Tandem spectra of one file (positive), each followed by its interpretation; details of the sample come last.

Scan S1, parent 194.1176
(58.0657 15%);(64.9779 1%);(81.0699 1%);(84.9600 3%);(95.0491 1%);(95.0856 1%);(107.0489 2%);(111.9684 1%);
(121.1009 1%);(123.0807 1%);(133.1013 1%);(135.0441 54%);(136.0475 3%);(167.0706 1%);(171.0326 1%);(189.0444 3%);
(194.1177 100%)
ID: Losses from the precursor: C3H9N to 135.0441. Tentatively (4-carboxyphenyl)methyl-trimethylazanium, C[N+](C)(C)Cc1ccc(C(=O)O)cc1 (C11H16NO2, [M]+). Confidence 0.56. Retention 5.7 min.
Possible structures for C11H16NO2 [M]+ (probability): (4-carboxyphenyl)methyl-trimethylazanium, C[N+](C)(C)Cc1ccc(C(=O)O)cc1 (0.56); (3-carboxyphenyl)methyl-trimethylazanium, C[N+](C)(C)Cc1cccc(C(=O)O)c1 (0.06); none of these (0.38)

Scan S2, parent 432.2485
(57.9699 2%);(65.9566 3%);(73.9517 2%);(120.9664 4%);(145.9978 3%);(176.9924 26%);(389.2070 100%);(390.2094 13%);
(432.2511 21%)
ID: Likely the lipid LPE O-14:1 (C19H40NO6P, [M+Na]+). Confidence 0.88. Retention 5.7 min.

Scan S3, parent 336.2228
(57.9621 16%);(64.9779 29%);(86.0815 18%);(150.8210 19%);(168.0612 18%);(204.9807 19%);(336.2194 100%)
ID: Best ion formula, uncertain: C18H32NaO4+. What was isolated is the M+1 isotope of that ion. Retention 5.7 min.

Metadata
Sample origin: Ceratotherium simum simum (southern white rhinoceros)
Instrument: Q Exactive
Sample: sex: female; latitude and longitude as deposited: 32.88 N, 117.23 W; extract: methanol-water (1:1); method: C18 reverse phase, positive ESI, Q Exactive; material: feces; setting: zoo; health: healthy
Data set: SD Zoo - Rhino fecal samples 2019
Keywords: Rhino, fecal
Accession: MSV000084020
